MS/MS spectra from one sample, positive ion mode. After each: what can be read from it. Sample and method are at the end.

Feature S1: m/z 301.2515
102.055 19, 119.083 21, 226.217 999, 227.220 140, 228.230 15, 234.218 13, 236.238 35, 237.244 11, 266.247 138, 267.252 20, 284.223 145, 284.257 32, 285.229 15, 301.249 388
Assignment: Ion C16H33N2O3+, likely [M+H]+ of C16H32N2O3; structure open. Class: Carboxylic acids and derivatives. A better scan would help confirm this. It comes off at 4.5 min.
Chance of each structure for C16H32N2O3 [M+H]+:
- 2-[2-(dodecanoylamino)ethylamino]acetic acid, CCCCCCCCCCCC(=O)NCCNCC(=O)O (0.33)
- something else (0.67)
Fragment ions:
- 226.217 C14H28NO+ (loss of C2H5NO2)
- 284.223 C16H30NO3+ (loss of NH3)
- 301.249 C16H33N2O3+ (precursor)

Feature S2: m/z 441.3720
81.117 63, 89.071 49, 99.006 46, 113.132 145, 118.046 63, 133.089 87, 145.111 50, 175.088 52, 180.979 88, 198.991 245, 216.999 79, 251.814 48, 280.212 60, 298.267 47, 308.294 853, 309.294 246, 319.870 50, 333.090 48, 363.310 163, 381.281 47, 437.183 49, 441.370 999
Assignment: Low-mass fragments fit 113.132 C8H17+, 89.071 C3H9N2O+. Ranked ion formulas (unconfirmed): C25H49N2O4+ (score 0.10, explains 58%). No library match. It comes off at 6.2 min.

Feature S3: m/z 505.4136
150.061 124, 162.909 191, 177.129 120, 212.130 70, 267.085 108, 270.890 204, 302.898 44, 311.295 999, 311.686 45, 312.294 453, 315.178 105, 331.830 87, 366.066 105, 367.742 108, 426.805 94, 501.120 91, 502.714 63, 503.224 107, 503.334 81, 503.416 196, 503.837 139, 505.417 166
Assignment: Best ion formula, uncertain: C28H57O7+. This ion alone may not settle the call. Some main peaks are unassigned, so the spectrum may be mixed. It comes off at 8.2 min.

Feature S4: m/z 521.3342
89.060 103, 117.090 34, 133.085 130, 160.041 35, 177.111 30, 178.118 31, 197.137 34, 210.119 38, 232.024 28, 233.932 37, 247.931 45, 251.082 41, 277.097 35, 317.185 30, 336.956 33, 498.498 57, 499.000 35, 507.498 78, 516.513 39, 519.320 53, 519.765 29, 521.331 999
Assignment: Low-mass fragments fit 89.060 C4H9O2+. No formula scored well. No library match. It comes off at 4.3 min.

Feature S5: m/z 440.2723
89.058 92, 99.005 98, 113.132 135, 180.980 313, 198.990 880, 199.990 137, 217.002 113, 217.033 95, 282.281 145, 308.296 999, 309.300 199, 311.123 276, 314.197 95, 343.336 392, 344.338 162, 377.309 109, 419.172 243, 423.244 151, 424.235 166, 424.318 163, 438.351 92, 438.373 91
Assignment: Best ion formula, uncertain: C20H42NO7S+. This ion alone may not settle the call. It comes off at 6.2 min.

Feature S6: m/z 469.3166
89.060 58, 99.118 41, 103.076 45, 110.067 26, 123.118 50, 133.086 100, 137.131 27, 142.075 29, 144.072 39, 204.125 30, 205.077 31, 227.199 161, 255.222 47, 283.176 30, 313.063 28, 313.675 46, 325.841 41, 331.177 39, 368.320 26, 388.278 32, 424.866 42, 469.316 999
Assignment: Low-mass fragments fit 123.118 C9H15+, 99.118 C7H15+, 89.060 C4H9O2+. No formula scored well. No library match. It comes off at 6.6 min.

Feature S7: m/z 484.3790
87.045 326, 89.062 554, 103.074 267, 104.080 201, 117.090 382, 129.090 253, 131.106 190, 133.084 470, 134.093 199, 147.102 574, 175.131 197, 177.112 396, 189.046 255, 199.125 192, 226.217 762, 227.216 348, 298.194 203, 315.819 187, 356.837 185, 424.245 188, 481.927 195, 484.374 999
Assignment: Low-mass fragments fit 104.080 C3H10N3O+, 89.062 C4H9O2+, 87.045 C4H7O2+. No formula scored well. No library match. It comes off at 4.8 min.

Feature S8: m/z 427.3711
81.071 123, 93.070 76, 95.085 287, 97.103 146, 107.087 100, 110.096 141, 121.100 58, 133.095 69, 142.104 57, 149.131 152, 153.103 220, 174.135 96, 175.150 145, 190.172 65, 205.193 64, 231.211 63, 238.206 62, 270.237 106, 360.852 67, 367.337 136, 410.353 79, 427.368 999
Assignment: Low-mass fragments fit 107.087 C8H11+, 97.103 C7H13+, 81.071 C6H9+. Ranked ion formulas (unconfirmed): C28H47N2O+ (score 0.10, explains 77%). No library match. It comes off at 7.8 min.

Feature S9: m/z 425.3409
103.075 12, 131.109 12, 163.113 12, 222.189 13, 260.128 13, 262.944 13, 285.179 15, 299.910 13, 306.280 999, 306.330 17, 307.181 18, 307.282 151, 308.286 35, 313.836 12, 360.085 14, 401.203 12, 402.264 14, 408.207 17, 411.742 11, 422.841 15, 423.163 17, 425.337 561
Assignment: Likely CCCCCC=CCC=CCCCCCCCC(=O)NCCN(CCO)CC(=O)O or a close isomer (C24H44N2O4, [M+H]+). It comes off at 5.6 min.
Chance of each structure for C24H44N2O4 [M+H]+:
- CCCCCC=CCC=CCCCCCCCC(=O)NCCN(CCO)CC(=O)O (0.72)
- something else (0.28)
Fragment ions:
- 306.280 C20H36NO+
- 425.337 C24H45N2O4+ (precursor)

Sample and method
Species: Homo sapiens
MS platform: maXis
Method: C18 reverse phase, ESI positive, maXis
Material: facial skin swab
Clinical group: healthy
Extract: ethanol-water 1:1
Data set: Shiseido skin samples
